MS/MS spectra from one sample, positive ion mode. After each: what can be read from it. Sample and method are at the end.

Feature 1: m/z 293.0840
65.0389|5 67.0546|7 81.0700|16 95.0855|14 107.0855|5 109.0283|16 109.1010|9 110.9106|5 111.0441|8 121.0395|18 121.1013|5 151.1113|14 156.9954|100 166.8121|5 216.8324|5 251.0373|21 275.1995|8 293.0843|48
Tentatively 4-((4-Isopropoxyphenyl)sulfonyl)phenol, CC(C)Oc1ccc(S(=O)(=O)c2ccc(O)cc2)cc1 (C15H16O4S, [M+H]+). Class: Benzene and substituted derivatives. (p = 0.57). Observed at 5.1 min.
Peaks: m/z 65.0389 C5H5+; m/z 67.0546 C5H7+; m/z 81.0700 C6H9+; m/z 95.0855 C7H11+ loss of C8H6O4S; m/z 107.0855 C8H11+ loss of C7H6O4S; m/z 109.0283 C6H5O2+ loss of C9H12O2S; m/z 109.1010 C8H13+ loss of C7H4O4S; m/z 111.0441 C6H7O2+ loss of C9H10O2S; m/z 121.1013 C9H13+ loss of C6H4O4S; m/z 156.9954 C6H5O3S+ loss of C9H12O; m/z 251.0373 C12H11O4S+ loss of C3H6; m/z 293.0843 C15H17O4S+ (precursor)
Structure candidates for C15H16O4S [M+H]+, most likely first: 4-((4-Isopropoxyphenyl)sulfonyl)phenol, CC(C)Oc1ccc(S(=O)(=O)c2ccc(O)cc2)cc1 (57%); other (43%)

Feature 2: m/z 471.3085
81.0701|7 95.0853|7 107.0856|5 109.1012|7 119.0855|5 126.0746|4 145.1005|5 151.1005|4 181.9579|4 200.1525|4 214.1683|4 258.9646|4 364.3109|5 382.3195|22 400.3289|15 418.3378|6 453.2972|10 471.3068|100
Neutral losses: H2O to 453.2972. By mass alone: 119.0855 C9H11+, 109.1012 C8H13+, 107.0856 C8H11+, 95.0853 C7H11+, 81.0701 C6H9+. Observed at 5.1 min.

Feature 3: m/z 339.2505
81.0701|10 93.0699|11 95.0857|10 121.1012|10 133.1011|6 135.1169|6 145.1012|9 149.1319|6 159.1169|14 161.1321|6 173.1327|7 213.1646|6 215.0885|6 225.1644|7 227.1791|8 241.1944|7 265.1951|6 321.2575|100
Tentative composition C18H36NaO4+. This spectrum alone may not be enough to confirm it. Observed at 5.1 min.

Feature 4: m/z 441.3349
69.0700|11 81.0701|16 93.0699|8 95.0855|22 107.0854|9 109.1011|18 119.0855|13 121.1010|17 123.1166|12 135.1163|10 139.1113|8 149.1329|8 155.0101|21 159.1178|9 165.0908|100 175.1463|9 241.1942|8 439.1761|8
Ion C29H45O3+, likely [M+H]+ of C29H44O3; structure open. Class: Prenol lipids. This scan alone may not settle the call. (p = 0.73). Observed at 5.2 min.
Peaks: m/z 69.0700 C5H9+; m/z 81.0701 C6H9+; m/z 93.0699 C7H9+; m/z 95.0855 C7H11+; m/z 107.0854 C8H11+; m/z 109.1011 C8H13+; m/z 119.0855 C9H11+; m/z 121.1010 C9H13+; m/z 123.1166 C9H15+; m/z 135.1163 C10H15+; m/z 139.1113 C9H15O+; m/z 149.1329 C11H17+; m/z 159.1178 C12H15+; m/z 165.0908 C10H13O2+; m/z 241.1942 C18H25+
Structure candidates for C29H44O3 [M+H]+, most likely first: Vatiquinone, CC(C)=CCCC(C)=CCCC(C)=CCCC(C)(O)CCC1=C(C)C(=O)C(C)=C(C)C1=O (33%); 13'-hydroxy-alpha-tocotrienol, CC(=CCCC(C)=CCCC(C)=CCCC1(C)CCc2c(C)c(O)c(C)c(C)c2O1)CO (10%); CC(C)=CCCC(C)=CCCC(C)=CCCC1(C)CCc2c(CO)c(O)c(C)c(C)c2O1 (5%); other (52%)

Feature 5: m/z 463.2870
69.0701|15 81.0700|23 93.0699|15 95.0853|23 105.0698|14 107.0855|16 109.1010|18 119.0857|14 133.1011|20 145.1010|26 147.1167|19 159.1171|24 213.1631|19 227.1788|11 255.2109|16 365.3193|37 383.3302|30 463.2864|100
Ion C27H43O4S+, likely [M+H-2H2O]+ of C27H46O6S; structure open. Class: Steroids and steroid derivatives. (p = 0.89). Observed at 5.2 min.
Peaks: m/z 69.0701 C5H9+; m/z 81.0700 C6H9+; m/z 93.0699 C7H9+; m/z 95.0853 C7H11+; m/z 105.0698 C8H9+; m/z 107.0855 C8H11+; m/z 109.1010 C8H13+; m/z 119.0857 C9H11+; m/z 133.1011 C10H13+; m/z 145.1010 C11H13+; m/z 147.1167 C11H15+; m/z 159.1171 C12H15+; m/z 213.1631 C16H21+; m/z 227.1788 C17H23+; m/z 255.2109 C19H27+; m/z 365.3193 C27H41+ loss of H2O4S; m/z 383.3302 C27H43O+ loss of SO3; m/z 463.2864 C27H43O4S+ (precursor)

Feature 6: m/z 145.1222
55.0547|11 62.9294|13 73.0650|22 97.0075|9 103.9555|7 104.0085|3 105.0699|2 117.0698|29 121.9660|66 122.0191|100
Composition C8H17O2+; not identified further. Some main peaks are unassigned, so the spectrum may be mixed. Observed at 5.2 min.

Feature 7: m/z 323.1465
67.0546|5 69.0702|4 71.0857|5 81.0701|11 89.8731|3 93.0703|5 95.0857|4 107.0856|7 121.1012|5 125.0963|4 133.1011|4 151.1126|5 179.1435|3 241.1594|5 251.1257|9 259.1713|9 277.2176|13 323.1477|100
Tentative composition C15H24NaO6+. This scan alone may not settle the call. (p = 0.77). Observed at 5.3 min.
Peaks: m/z 67.0546 C5H7+; m/z 69.0702 C5H9+; m/z 71.0857 C5H11+; m/z 81.0701 C6H9+; m/z 93.0703 C7H9+; m/z 95.0857 C7H11+; m/z 107.0856 C8H11+; m/z 121.1012 C9H13+; m/z 125.0963 C8H13O+ loss of C7H11NaO5; m/z 133.1011 C10H13+ loss of C5H11NaO6; m/z 151.1126 C10H15O+ loss of C5H9NaO5; m/z 179.1435 C12H19O+ loss of C3H5NaO5; m/z 251.1257 C12H20NaO4+ loss of C3H4O2; m/z 323.1477 C15H24NaO6+ (precursor)
Structure candidates for C15H24O6 [M+Na]+, most likely first: CC1(C)COC(=O)C(C)(C)COC(=O)C(C)(C)COC1=O (11%); other (89%)

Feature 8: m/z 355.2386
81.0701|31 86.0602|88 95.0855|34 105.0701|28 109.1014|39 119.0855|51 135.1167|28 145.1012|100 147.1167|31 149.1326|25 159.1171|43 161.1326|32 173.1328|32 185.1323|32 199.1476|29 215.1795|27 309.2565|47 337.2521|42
Tentative composition C22H31N2O2+. This scan alone may not settle the call. (p = 0.76). Observed at 5.3 min.
Peaks: m/z 81.0701 C6H9+; m/z 86.0602 C4H8NO+; m/z 95.0855 C7H11+; m/z 105.0701 C8H9+; m/z 109.1014 C8H13+; m/z 119.0855 C9H11+; m/z 135.1167 C10H15+; m/z 145.1012 C11H13+; m/z 147.1167 C11H15+; m/z 149.1326 C11H17+; m/z 159.1171 C12H15+ loss of C10H16N2O2; m/z 161.1326 C12H17+ loss of C10H14N2O2; m/z 173.1328 C13H17+ loss of C9H14N2O2; m/z 185.1323 C14H17+ loss of C8H14N2O2; m/z 199.1476 C15H19+ loss of C7H12N2O2; m/z 215.1795 C16H23+ loss of C6H8N2O2

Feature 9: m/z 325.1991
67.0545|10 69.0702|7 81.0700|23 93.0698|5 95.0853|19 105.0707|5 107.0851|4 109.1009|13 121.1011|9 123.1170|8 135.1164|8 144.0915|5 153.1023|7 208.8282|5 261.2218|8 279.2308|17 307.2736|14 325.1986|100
Tentative composition C16H30NaO5+. Another ion of the same compound would help confirm this. (p = 0.70). Observed at 5.3 min.
Peaks: m/z 67.0545 C5H7+; m/z 69.0702 C5H9+; m/z 81.0700 C6H9+; m/z 93.0698 C7H9+; m/z 95.0853 C7H11+; m/z 105.0707 C8H9+; m/z 107.0851 C8H11+; m/z 109.1009 C8H13+; m/z 121.1011 C9H13+; m/z 123.1170 C9H15+; m/z 135.1164 C10H15+ loss of C6H15NaO5; m/z 325.1986 C16H30NaO5+ (precursor)

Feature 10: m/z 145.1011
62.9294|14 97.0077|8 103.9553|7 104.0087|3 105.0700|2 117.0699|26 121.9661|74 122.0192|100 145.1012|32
Composition C11H13+; not identified further. This scan alone may not settle the call. Some main peaks are unassigned, so the spectrum may be mixed. Observed at 5.3 min.

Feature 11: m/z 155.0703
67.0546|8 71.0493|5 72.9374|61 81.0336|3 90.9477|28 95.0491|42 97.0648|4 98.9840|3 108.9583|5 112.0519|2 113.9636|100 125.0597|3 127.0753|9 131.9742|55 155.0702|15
Composition C8H11O3+; not identified further. Some main peaks are unassigned, so the spectrum may be mixed. Observed at 5.3 min.

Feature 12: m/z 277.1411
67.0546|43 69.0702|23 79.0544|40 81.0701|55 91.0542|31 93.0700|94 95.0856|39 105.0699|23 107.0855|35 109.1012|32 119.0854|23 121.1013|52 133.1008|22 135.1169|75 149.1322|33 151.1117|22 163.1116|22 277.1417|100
Ion C14H22NaO4+, likely [M+Na]+ of C14H22O4; structure open. (p = 0.88). Observed at 5.3 min.
Peaks: m/z 67.0546 C5H7+; m/z 69.0702 C5H9+; m/z 79.0544 C6H7+ loss of C8H15NaO4; m/z 81.0701 C6H9+ loss of C8H13NaO4; m/z 91.0542 C7H7+ loss of C7H15NaO4; m/z 93.0700 C7H9+ loss of C7H13NaO4; m/z 95.0856 C7H11+ loss of C7H11NaO4; m/z 105.0699 C8H9+ loss of C6H13NaO4; m/z 107.0855 C8H11+ loss of C6H11NaO4; m/z 109.1012 C8H13+ loss of C6H9NaO4; m/z 119.0854 C9H11+ loss of C5H11NaO4; m/z 121.1013 C9H13+ loss of C5H9NaO4; m/z 133.1008 C10H13+ loss of C4H9NaO4; m/z 135.1169 C10H15+ loss of C4H7NaO4; m/z 149.1322 C11H17+ loss of C3H5NaO4; m/z 151.1117 C10H15O+ loss of C4H7NaO3; m/z 163.1116 C11H15O+ loss of C3H7NaO3; m/z 277.1417 C14H22NaO4+ (precursor)

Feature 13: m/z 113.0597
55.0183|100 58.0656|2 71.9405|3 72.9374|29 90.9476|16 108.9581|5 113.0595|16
Composition C6H9O2+; not identified further. This scan alone may not settle the call. (p = 0.97). Observed at 5.3 min.
Peaks: m/z 55.0183 C3H3O+ loss of C3H6O; m/z 113.0595 C6H9O2+ (precursor)
Structure candidates for C6H10O3 [M+H-H2O]+, most likely first: 2-hydroxypropyl prop-2-enoate, C=CC(=O)OCC(C)O (8%); 3-hydroxypropyl prop-2-enoate, C=CC(=O)OCCCO (3%); other (89%)

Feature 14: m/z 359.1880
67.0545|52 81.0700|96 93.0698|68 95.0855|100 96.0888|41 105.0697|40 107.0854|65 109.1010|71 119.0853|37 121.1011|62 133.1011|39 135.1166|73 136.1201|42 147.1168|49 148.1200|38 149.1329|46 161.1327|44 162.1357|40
By mass alone: 161.1327 C12H17+, 147.1168 C11H15+, 135.1166 C10H15+, 133.1011 C10H13+, 121.1011 C9H13+, 119.0853 C9H11+, 109.1010 C8H13+, 107.0854 C8H11+, 105.0697 C8H9+, 95.0855 C7H11+, 93.0698 C7H9+, 81.0700 C6H9+, 67.0545 C5H7+. Formula candidates: C21H28ClN2O+, score 0.08. Observed at 5.4 min.

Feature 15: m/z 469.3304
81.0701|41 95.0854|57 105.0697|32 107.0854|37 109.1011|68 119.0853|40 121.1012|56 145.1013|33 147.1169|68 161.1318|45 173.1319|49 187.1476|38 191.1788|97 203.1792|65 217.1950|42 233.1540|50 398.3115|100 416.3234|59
Composition C30H45O4+; not identified further. Class: Prenol lipids. (p = 1.00). Observed at 5.5 min.
Peaks: m/z 81.0701 C6H9+; m/z 95.0854 C7H11+; m/z 105.0697 C8H9+; m/z 107.0854 C8H11+; m/z 109.1011 C8H13+; m/z 119.0853 C9H11+; m/z 121.1012 C9H13+; m/z 145.1013 C11H13+; m/z 147.1169 C11H15+; m/z 161.1318 C12H17+; m/z 173.1319 C13H17+; m/z 187.1476 C14H19+; m/z 191.1788 C14H23+; m/z 203.1792 C15H23+; m/z 217.1950 C16H25+; m/z 233.1540 C15H21O2+

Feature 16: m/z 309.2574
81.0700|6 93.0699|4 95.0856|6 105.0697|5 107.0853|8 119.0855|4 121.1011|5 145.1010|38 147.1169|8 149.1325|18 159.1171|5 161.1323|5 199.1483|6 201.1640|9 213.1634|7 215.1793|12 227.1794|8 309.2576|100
Tentative composition C23H33+. This spectrum alone may not be enough to confirm it. (p = 0.75). Observed at 5.5 min.
Peaks: m/z 81.0700 C6H9+; m/z 93.0699 C7H9+; m/z 95.0856 C7H11+; m/z 105.0697 C8H9+; m/z 107.0853 C8H11+; m/z 119.0855 C9H11+ loss of C14H22; m/z 121.1011 C9H13+ loss of C14H20; m/z 145.1010 C11H13+ loss of C12H20; m/z 147.1169 C11H15+ loss of C12H18; m/z 149.1325 C11H17+ loss of C12H16; m/z 159.1171 C12H15+ loss of C11H18; m/z 161.1323 C12H17+ loss of C11H16; m/z 199.1483 C15H19+ loss of C8H14; m/z 201.1640 C15H21+ loss of C8H12; m/z 213.1634 C16H21+ loss of C7H12; m/z 215.1793 C16H23+ loss of C7H10; m/z 227.1794 C17H23+ loss of C6H10; m/z 309.2576 C23H33+ (precursor)

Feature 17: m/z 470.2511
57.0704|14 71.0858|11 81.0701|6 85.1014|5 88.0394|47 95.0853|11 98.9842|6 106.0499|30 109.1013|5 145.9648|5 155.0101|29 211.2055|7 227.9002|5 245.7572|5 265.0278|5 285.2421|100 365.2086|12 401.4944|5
A weak lead: LPS 14:0, C20H40NO9P, [M+H]+. (p = 0.58). Observed at 5.5 min.
Peaks: m/z 57.0704 C4H9+; m/z 71.0858 C5H11+; m/z 81.0701 C6H9+; m/z 85.1014 C6H13+; m/z 88.0394 C3H6NO2+; m/z 95.0853 C7H11+; m/z 98.9842 H4O4P+; m/z 106.0499 C3H8NO3+; m/z 109.1013 C8H13+; m/z 155.0101 C3H8O5P+; m/z 211.2055 C14H27O+; m/z 285.2421 C17H33O3+ loss of C3H8NO6P; m/z 365.2086 C17H34O6P+ loss of C3H7NO3

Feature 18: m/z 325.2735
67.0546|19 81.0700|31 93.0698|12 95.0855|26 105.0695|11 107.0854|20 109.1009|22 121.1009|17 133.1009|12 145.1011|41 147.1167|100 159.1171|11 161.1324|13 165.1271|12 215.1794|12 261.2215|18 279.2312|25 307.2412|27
Composition C20H37O3+; not identified further. This scan alone may not settle the call. (p = 0.97). Observed at 5.5 min.
Peaks: m/z 67.0546 C5H7+; m/z 81.0700 C6H9+; m/z 93.0698 C7H9+; m/z 95.0855 C7H11+; m/z 105.0695 C8H9+; m/z 107.0854 C8H11+; m/z 109.1009 C8H13+; m/z 121.1009 C9H13+; m/z 133.1009 C10H13+ loss of C10H24O3; m/z 145.1011 C11H13+ loss of C9H24O3; m/z 147.1167 C11H15+ loss of C9H22O3; m/z 159.1171 C12H15+ loss of C8H22O3; m/z 161.1324 C12H17+ loss of C8H20O3; m/z 165.1271 C11H17O+ loss of C9H20O2; m/z 261.2215 C18H29O+ loss of C2H8O2; m/z 279.2312 C18H31O2+ loss of C2H6O

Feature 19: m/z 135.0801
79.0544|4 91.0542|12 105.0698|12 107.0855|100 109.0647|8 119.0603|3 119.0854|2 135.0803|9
Ion C9H11O+, likely [M+H]+ of C9H10O; structure open. Class: Benzene and substituted derivatives. (p = 0.88). Observed at 5.6 min.
Peaks: m/z 79.0544 C6H7+ loss of C3H4O; m/z 91.0542 C7H7+ loss of C2H4O; m/z 105.0698 C8H9+ loss of CH2O; m/z 107.0855 C8H11+ loss of CO; m/z 109.0647 C7H9O+ loss of C2H2; m/z 135.0803 C9H11O+ (precursor)
Structure candidates for C9H10O [M+H]+, most likely first: 3,4-Dimethylbenzaldehyde, Cc1ccc(C=O)cc1C (15%); 2,4-Dimethylbenzaldehyde, Cc1ccc(C=O)c(C)c1 (7%); 3,5-Dimethylbenzaldehyde, Cc1cc(C)cc(C=O)c1 (4%); other (74%)

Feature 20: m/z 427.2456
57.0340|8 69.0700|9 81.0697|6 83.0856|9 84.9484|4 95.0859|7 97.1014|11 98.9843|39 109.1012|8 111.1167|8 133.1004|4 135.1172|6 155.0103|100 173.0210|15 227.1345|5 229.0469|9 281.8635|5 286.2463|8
By mass alone: 135.1172 C10H15+, 111.1167 C8H15+, 109.1012 C8H13+, 97.1014 C7H13+, 95.0859 C7H11+, 83.0856 C6H11+, 81.0697 C6H9+, 69.0700 C5H9+, 57.0340 C3H5O+. Formula candidates: C24H36NaO5+, score 0.47; C19H40O8P+, score 0.10. Observed at 5.6 min.

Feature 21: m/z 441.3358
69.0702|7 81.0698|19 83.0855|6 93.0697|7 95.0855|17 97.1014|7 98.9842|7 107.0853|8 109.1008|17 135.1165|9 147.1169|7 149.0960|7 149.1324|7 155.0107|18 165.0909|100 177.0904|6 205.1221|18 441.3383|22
Tentatively 13'-hydroxy-alpha-tocotrienol, CC(=CCCC(C)=CCCC(C)=CCCC1(C)CCc2c(C)c(O)c(C)c(C)c2O1)CO or a related isomer (C29H44O3, [M+H]+). Class: Prenol lipids. (p = 0.51). Observed at 5.7 min.
Peaks: m/z 69.0702 C5H9+; m/z 81.0698 C6H9+; m/z 83.0855 C6H11+; m/z 93.0697 C7H9+; m/z 95.0855 C7H11+; m/z 97.1014 C7H13+; m/z 107.0853 C8H11+; m/z 109.1008 C8H13+; m/z 135.1165 C10H15+; m/z 147.1169 C11H15+; m/z 149.0960 C10H13O+; m/z 149.1324 C11H17+; m/z 165.0909 C10H13O2+; m/z 177.0904 C11H13O2+; m/z 205.1221 C13H17O2+; m/z 441.3383 C29H45O3+ (precursor)
Structure candidates for C29H44O3 [M+H]+, most likely first: 13'-hydroxy-alpha-tocotrienol, CC(=CCCC(C)=CCCC(C)=CCCC1(C)CCc2c(C)c(O)c(C)c(C)c2O1)CO (18%); Vatiquinone, CC(C)=CCCC(C)=CCCC(C)=CCCC(C)(O)CCC1=C(C)C(=O)C(C)=C(C)C1=O (6%); other (76%)

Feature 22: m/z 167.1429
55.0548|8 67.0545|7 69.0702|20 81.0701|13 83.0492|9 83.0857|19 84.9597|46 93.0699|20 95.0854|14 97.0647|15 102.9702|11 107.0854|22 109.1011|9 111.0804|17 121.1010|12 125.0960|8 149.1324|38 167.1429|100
Composition C11H19O+; not identified further. (p = 1.00). Observed at 5.7 min.
Peaks: m/z 55.0548 C4H7+ loss of C7H12O; m/z 67.0545 C5H7+ loss of C6H12O; m/z 69.0702 C5H9+ loss of C6H10O; m/z 81.0701 C6H9+ loss of C5H10O; m/z 83.0492 C5H7O+ loss of C6H12; m/z 83.0857 C6H11+ loss of C5H8O; m/z 93.0699 C7H9+ loss of C4H10O; m/z 95.0854 C7H11+ loss of C4H8O; m/z 97.0647 C6H9O+ loss of C5H10; m/z 107.0854 C8H11+ loss of C3H8O; m/z 109.1011 C8H13+ loss of C3H6O; m/z 111.0804 C7H11O+ loss of C4H8; m/z 121.1010 C9H13+ loss of C2H6O; m/z 125.0960 C8H13O+ loss of C3H6; m/z 149.1324 C11H17+ loss of H2O; m/z 167.1429 C11H19O+ (precursor)

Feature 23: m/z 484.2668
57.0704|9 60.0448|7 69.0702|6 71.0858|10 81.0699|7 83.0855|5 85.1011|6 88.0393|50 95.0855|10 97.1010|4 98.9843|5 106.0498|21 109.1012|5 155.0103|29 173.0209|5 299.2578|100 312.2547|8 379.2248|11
A weak lead: LPS 15:0, C21H42NO9P, [M+H]+. (p = 0.60). Observed at 5.7 min.
Peaks: m/z 57.0704 C4H9+; m/z 60.0448 C2H6NO+; m/z 69.0702 C5H9+; m/z 71.0858 C5H11+; m/z 81.0699 C6H9+; m/z 83.0855 C6H11+; m/z 85.1011 C6H13+; m/z 88.0393 C3H6NO2+; m/z 95.0855 C7H11+; m/z 98.9843 H4O4P+; m/z 106.0498 C3H8NO3+; m/z 109.1012 C8H13+; m/z 155.0103 C3H8O5P+; m/z 173.0209 C3H10O6P+; m/z 299.2578 C18H35O3+ loss of C3H8NO6P; m/z 379.2248 C18H36O6P+ loss of C3H7NO3

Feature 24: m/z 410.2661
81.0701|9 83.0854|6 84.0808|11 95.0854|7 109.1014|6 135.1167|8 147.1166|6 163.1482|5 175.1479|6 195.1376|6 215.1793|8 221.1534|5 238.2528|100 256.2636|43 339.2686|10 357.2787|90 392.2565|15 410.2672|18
Ion C19H41NO6P+, likely [M+H]+ of C19H40NO6P; structure open. (p = 0.73). Observed at 5.8 min.
Peaks: m/z 81.0701 C6H9+; m/z 83.0854 C6H11+; m/z 84.0808 C5H10N+; m/z 95.0854 C7H11+; m/z 109.1014 C8H13+; m/z 135.1167 C10H15+; m/z 147.1166 C11H15+; m/z 163.1482 C12H19+; m/z 175.1479 C13H19+; m/z 195.1376 C12H19O2+; m/z 215.1793 C16H23+ loss of C3H18NO6P; m/z 221.1534 C14H21O2+ loss of C5H20NO4P; m/z 238.2528 C16H32N+ loss of C3H9O6P; m/z 256.2636 C16H34NO+ loss of C3H7O5P; m/z 392.2565 C19H39NO5P+ loss of H2O; m/z 410.2672 C19H41NO6P+ (precursor)

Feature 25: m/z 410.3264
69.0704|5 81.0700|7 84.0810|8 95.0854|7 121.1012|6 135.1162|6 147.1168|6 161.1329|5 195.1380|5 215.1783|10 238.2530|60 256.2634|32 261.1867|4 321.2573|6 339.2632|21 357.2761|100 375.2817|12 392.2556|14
Composition C24H44NO4+; not identified further. Observed at 5.8 min.

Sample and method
Source given for the study: environmental samples
Mass spectrometer: Q Exactive
Method: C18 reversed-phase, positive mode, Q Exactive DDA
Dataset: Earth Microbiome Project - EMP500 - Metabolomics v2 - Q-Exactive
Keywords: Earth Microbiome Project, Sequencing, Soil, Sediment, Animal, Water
